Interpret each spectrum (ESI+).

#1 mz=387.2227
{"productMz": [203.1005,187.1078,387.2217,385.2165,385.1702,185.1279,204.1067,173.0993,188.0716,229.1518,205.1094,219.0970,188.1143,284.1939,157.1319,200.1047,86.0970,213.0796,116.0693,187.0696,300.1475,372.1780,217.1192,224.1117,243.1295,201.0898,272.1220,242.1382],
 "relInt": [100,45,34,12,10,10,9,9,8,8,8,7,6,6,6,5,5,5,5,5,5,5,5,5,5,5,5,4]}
C17H31N4O6+; most likely C17H30N4O6 as [M+H]+. No structure assigned. Class: Polypeptides. A better scan would help confirm this. Confidence 0.91. RT = 1.3 min.
Candidates for C17H30N4O6 [M+H]+, with the chance of each: CC(C)CC(N)C(=O)NC(C)C(=O)N1CCCC1C(=O)NC(CO)C(=O)O (in silico), p=6%; CCC(C)C(N)C(=O)NC(C)C(=O)N1CCCC1C(=O)NC(CO)C(=O)O (in silico), p=5%; something else, p=89%
Peak formulas, by exact mass: m/z 86.0970 C5H12N+; m/z 116.0693 C5H10NO2+; m/z 157.1319 C8H17N2O+; m/z 185.1279 C9H17N2O2+; m/z 187.0696 C7H11N2O4+; m/z 187.1078 C8H15N2O3+; m/z 188.0716 C11H10NO2+; m/z 201.0898 C13H13O2+; m/z 203.1005 C8H15N2O4+; m/z 217.1192 C9H17N2O4+; m/z 219.0970 C8H15N2O5+; m/z 224.1117 C8H18NO6+; m/z 229.1518 C11H21N2O3+; m/z 242.1382 C12H20NO4+; m/z 243.1295 C6H19N4O6+; m/z 272.1220 C11H18N3O5+; m/z 284.1939 C14H26N3O3+; m/z 387.2217 precursor

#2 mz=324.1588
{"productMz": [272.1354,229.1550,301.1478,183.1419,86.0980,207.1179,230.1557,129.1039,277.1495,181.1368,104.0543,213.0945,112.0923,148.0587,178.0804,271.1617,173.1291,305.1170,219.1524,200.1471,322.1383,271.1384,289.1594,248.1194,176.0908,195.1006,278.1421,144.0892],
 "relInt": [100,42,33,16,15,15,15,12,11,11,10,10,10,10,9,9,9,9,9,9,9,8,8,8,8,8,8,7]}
Precursor loses C2H8NO4P to 183.1419. By mass alone: 129.1039 C6H13N2O+, 86.0980 C5H12N+. RT = 1.2 min

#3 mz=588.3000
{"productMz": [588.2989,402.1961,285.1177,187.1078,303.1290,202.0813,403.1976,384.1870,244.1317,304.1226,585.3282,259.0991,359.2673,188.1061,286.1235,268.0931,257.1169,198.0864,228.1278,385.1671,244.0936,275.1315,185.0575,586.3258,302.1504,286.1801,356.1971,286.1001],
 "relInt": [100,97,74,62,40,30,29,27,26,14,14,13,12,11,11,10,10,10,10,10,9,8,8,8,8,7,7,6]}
Best ion formula, uncertain: C24H42N7O10+. Confidence 0.78. RT = 1.2 min.
Peak formulas, by exact mass: m/z 187.1078 C8H15N2O3+; m/z 188.1061 C12H14NO+; m/z 198.0864 C8H12N3O3+; m/z 228.1278 C5H18N5O5+

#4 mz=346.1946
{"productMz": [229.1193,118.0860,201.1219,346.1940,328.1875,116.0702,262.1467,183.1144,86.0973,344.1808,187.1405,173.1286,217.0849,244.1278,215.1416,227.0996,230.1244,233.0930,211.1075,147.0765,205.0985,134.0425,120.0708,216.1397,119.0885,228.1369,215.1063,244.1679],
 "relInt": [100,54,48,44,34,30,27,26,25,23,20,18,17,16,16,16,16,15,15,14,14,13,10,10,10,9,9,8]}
[M+H]+ of C15H27N3O6; a weak lead is Glu-Val-Val, CC(C)C(NC(=O)C(NC(=O)C(N)CCC(=O)O)C(C)C)C(=O)O or something close to it. Confidence 0.50. RT = 1.2 min.
Candidates for C15H27N3O6 [M+H]+, with the chance of each: Glu-Val-Val, CC(C)C(NC(=O)C(NC(=O)C(N)CCC(=O)O)C(C)C)C(=O)O, p=36%; something else, p=64%
Peak formulas, by exact mass: m/z 86.0973 C5H12N+; m/z 116.0702 C5H10NO2+; m/z 118.0860 C5H12NO2+; m/z 147.0765 C5H11N2O3+; m/z 173.1286 C8H17N2O2+; m/z 183.1144 C9H15N2O2+; m/z 201.1219 C9H17N2O3+; m/z 211.1075 C10H15N2O3+; m/z 215.1063 C14H15O2+; m/z 216.1397 C14H18NO+; m/z 217.0849 C13H13O3+; m/z 229.1193 C10H17N2O4+; m/z 233.0930 C12H13N2O3+; m/z 244.1278 C10H18N3O4+; m/z 244.1679 C11H22N3O3+; m/z 328.1875 C15H26N3O5+; m/z 346.1940 precursor

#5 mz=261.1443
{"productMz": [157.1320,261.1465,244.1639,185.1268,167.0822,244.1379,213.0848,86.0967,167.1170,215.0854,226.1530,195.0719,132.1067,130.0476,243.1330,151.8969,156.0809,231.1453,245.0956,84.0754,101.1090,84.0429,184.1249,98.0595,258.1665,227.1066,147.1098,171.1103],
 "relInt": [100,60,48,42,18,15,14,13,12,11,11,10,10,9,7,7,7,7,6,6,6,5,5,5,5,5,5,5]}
C11H21N2O5+; most likely C11H20N2O5 as [M+H]+. No structure assigned. Class: Carboxylic acids and derivatives. A better scan would help confirm this. Confidence 0.92. RT = 1.3 min.
Peak formulas, by exact mass: m/z 84.0429 C4H6NO+; m/z 86.0967 C5H12N+; m/z 98.0595 C5H8NO+; m/z 101.1090 C5H13N2+; m/z 157.1320 C8H17N2O+; m/z 167.0822 C8H11N2O2+; m/z 167.1170 C9H15N2O+; m/z 185.1268 C9H17N2O2+; m/z 213.0848 C9H13N2O4+; m/z 243.1330 C11H19N2O4+; m/z 261.1465 precursor

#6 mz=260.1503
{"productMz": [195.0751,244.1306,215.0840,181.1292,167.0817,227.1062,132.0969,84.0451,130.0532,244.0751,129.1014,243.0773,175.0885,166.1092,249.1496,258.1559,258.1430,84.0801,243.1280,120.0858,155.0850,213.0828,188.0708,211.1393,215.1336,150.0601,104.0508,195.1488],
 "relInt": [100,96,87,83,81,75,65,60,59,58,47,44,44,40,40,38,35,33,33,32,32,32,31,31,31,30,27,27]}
Best ion formula, uncertain: C12H22NO5+. A better scan would help confirm this. Some main peaks are unassigned, so the spectrum may be mixed. RT = 1.2 min

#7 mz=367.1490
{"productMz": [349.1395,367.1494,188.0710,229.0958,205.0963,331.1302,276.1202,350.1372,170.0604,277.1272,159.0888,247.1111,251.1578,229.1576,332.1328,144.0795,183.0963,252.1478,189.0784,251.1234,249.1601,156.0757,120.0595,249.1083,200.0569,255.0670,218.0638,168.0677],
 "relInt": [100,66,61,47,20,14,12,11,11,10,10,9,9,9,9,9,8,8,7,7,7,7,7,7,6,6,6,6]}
Best ion formula, uncertain: C17H23N2O7+. Confidence 0.58. RT = 1.1 min.
Peak formulas, by exact mass: m/z 144.0795 C10H10N+; m/z 170.0604 C11H8NO+; m/z 183.0963 C5H15N2O5+; m/z 188.0710 C11H10NO2+; m/z 200.0569 C8H10NO5+; m/z 205.0963 C11H13N2O2+; m/z 218.0638 C8H12NO6+; m/z 229.0958 C13H13N2O2+; m/z 229.1576 C16H21O+; m/z 249.1083 C9H17N2O6+; m/z 249.1601 C14H21N2O2+; m/z 251.1234 C9H19N2O6+; m/z 255.0670 C15H11O4+; m/z 331.1302 C17H19N2O5+; m/z 349.1395 C17H21N2O6+; m/z 367.1494 precursor

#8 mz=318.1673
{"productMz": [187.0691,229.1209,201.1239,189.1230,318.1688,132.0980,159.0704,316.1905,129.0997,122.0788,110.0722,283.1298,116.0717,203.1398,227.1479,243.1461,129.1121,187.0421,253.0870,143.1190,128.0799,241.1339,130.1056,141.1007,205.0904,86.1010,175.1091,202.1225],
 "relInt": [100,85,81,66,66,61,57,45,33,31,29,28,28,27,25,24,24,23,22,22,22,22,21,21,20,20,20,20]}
Best ion formula, uncertain: C13H24N3O6+. A better scan would help confirm this. Confidence 0.56. RT = 1.2 min.
Candidates for C13H23N3O6 [M+H]+, with the chance of each: Glu-Gly-Ile, CCC(C)C(NC(=O)CNC(=O)C(N)CCC(=O)O)C(=O)O, p=9%; Glu-Gly-Leu, CC(C)CC(NC(=O)CNC(=O)C(N)CCC(=O)O)C(=O)O, p=3%; something else, p=88%
Peak formulas, by exact mass: m/z 110.0722 C5H8N3+; m/z 116.0717 C5H10NO2+; m/z 128.0799 C5H10N3O+; m/z 141.1007 C7H13N2O+; m/z 143.1190 C7H15N2O+; m/z 175.1091 C7H15N2O3+; m/z 187.0691 C7H11N2O4+; m/z 189.1230 C8H17N2O3+; m/z 201.1239 C9H17N2O3+; m/z 203.1398 C9H19N2O3+; m/z 283.1298 C13H19N2O5+; m/z 318.1688 precursor

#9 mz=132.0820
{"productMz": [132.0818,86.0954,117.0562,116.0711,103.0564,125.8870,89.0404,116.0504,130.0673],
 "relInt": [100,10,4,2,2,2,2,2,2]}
The ion is C9H10N+. A better scan would help confirm this. RT = 1.1 min

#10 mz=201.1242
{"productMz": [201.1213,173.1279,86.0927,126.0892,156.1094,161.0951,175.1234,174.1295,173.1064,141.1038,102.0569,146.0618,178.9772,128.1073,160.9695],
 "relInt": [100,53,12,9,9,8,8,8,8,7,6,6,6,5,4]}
The ion is C9H17N2O3+. A better scan would help confirm this. RT = 1.2 min

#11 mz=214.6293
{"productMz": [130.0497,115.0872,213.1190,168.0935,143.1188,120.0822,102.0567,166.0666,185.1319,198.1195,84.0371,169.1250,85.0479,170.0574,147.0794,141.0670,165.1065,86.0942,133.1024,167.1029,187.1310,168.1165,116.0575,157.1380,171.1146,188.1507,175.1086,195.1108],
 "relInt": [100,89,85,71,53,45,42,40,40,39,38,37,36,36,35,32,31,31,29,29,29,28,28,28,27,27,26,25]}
Unassigned. RT = 1.2 min

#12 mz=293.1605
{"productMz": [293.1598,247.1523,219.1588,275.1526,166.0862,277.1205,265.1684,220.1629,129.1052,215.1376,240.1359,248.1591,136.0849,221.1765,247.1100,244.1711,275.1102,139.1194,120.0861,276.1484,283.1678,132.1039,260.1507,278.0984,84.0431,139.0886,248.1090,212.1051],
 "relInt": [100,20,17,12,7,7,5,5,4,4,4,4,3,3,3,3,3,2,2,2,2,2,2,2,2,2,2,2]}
Best ion formula, uncertain: C14H21N4O3+. Confidence 0.78. RT = 1.1 min.
Peak formulas, by exact mass: m/z 136.0849 C7H10N3+; m/z 166.0862 C9H12NO2+; m/z 215.1376 C10H19N2O3+; m/z 219.1588 C12H19N4+; m/z 221.1765 C12H21N4+; m/z 240.1359 C11H18N3O3+; m/z 247.1100 C13H15N2O3+; m/z 247.1523 C13H19N4O+; m/z 265.1684 C13H21N4O2+; m/z 275.1526 C14H19N4O2+; m/z 293.1598 precursor

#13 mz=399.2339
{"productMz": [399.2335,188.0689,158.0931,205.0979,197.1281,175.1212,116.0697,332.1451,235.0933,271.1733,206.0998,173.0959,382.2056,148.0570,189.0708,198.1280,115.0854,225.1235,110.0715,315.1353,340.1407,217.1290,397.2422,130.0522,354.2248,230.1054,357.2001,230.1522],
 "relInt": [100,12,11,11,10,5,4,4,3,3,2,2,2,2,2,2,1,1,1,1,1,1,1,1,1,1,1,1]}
Best ion formula, uncertain: C17H31N6O5+. Confidence 0.61. RT = 1.1 min.
Candidates for C17H30N6O5 [M+H]+, with the chance of each: CC(C)CC(NC(=O)C1CCC(=O)N1)C(=O)NC(CCCN=C(N)N)C(=O)O, p=18%; Pyroglutamylisoleucylarginine, CCC(C)C(NC(=O)C1CCC(=O)N1)C(=O)NC(CCCN=C(N)N)C(=O)O, p=4%; something else, p=78%
Peak formulas, by exact mass: m/z 110.0715 C5H8N3+; m/z 115.0854 C5H11N2O+; m/z 116.0697 C5H10NO2+; m/z 158.0931 C6H12N3O2+; m/z 173.0959 C12H13O+; m/z 175.1212 C11H15N2+; m/z 197.1281 C10H17N2O2+; m/z 198.1280 C14H16N+; m/z 205.0979 C11H13N2O2+; m/z 217.1290 C8H17N4O3+; m/z 225.1235 C11H17N2O3+; m/z 235.0933 C13H15O4+; m/z 382.2056 C17H28N5O5+; m/z 399.2335 precursor

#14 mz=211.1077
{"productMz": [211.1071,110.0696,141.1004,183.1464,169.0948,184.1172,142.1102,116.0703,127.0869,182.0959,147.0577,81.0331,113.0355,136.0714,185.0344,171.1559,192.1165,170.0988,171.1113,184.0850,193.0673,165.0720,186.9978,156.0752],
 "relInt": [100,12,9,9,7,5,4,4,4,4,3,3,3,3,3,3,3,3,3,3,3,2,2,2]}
Best ion formula, uncertain: C10H15N2O3+. A better scan would help confirm this. RT = 1.3 min

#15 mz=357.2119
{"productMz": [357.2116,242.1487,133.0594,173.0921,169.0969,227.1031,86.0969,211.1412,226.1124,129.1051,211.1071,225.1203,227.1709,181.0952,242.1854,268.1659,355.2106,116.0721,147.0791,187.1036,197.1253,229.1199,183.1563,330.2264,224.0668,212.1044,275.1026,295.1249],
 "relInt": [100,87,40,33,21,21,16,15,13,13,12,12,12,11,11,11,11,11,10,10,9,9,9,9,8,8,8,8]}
By mass alone: 116.0721 C5H10NO2+, 86.0969 C5H12N+. Often a marker: 86.0969 (leucine or isoleucine immonium); isomers are possible. RT = 1.3 min

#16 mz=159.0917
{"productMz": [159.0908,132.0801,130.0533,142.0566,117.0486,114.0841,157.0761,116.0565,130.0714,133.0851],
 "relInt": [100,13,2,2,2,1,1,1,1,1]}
C10H11N2+; most likely C10H10N2 as [M+H]+. No structure assigned. Confidence 0.73. RT = 1.1 min.
Candidates for C10H10N2 [M+H]+, with the chance of each: 5,6,7,8-tetrahydroisoquinoline-5-carbonitrile, N#CC1CCCc2cnccc21, p=14%; 6-methyl-5,7-dihydrocyclopenta[b]pyridine-6-carbonitrile, CC1(C#N)Cc2cccnc2C1, p=4%; 2,4-dimethylcyclohexa-1,5-diene-1,3-dicarbonitrile, CC1=C(C#N)C=CC(C)C1C#N, p=3%; something else, p=79%
Peak formulas, by exact mass: m/z 132.0801 C9H10N+; m/z 159.0908 precursor

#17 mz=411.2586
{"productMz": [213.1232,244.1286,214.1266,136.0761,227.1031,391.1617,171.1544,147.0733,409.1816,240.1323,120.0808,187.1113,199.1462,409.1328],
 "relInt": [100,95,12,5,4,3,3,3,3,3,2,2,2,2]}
[M+H]+ of C20H34N4O5; probably CC(C)C(N)C(=O)NC(C(=O)N1CCCC1C(=O)N1CCCC1C(=O)O)C(C)C or a near isomer. Class: Polypeptides. Confidence 0.72. RT = 1.3 min.
Candidates for C20H34N4O5 [M+H]+, with the chance of each: CC(C)C(N)C(=O)NC(C(=O)N1CCCC1C(=O)N1CCCC1C(=O)O)C(C)C, p=72%; something else, p=28%
Peak formulas, by exact mass: m/z 136.0761 C8H10NO+; m/z 213.1232 C10H17N2O3+; m/z 244.1286 C10H18N3O4+

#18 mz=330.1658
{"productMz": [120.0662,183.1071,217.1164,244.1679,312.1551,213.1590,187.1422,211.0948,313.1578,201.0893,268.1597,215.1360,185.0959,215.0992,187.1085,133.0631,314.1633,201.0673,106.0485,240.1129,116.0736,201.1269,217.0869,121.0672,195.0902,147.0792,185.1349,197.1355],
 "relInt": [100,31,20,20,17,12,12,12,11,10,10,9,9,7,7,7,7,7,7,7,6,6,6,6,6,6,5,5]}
Best ion formula, uncertain: C19H24NO4+. A better scan would help confirm this. Confidence 0.72. RT = 1.3 min.
Peak formulas, by exact mass: m/z 106.0485 C3H8NO3+; m/z 120.0662 C4H10NO3+; m/z 133.0631 C9H9O+; m/z 147.0792 C10H11O+; m/z 185.0959 C13H13O+; m/z 201.0673 C16H9+; m/z 201.0893 C13H13O2+; m/z 201.1269 C14H17O+; m/z 211.0948 C11H15O4+; m/z 217.0869 C13H13O3+; m/z 244.1679 C16H22NO+

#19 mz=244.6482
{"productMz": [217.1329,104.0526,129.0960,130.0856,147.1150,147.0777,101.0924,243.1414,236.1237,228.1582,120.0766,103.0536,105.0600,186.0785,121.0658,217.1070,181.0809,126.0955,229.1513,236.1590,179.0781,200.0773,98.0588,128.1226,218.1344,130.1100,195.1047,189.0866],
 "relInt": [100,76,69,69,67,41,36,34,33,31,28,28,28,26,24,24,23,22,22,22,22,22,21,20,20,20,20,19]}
No confident match or formula. RT = 1.2 min

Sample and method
Source: Staphylococcus pasteuri
Acquired on: maXis
Preparation in this study: Cultures in Tryptic Soy Broth, freeze-thawed to lyse cells, supernatant cleaned with Phree phospholipid removal plate using methanol, dried, resuspended in methanol with internal standard; LC-MS/MS on maXis qTOF.
Setting: healthy human skin isolate
Extract: methanol
Medium: Tryptic Soy Broth
Material: bacterial culture supernatant extract
Data set: Staphylococcus healthy skin isolates
Repository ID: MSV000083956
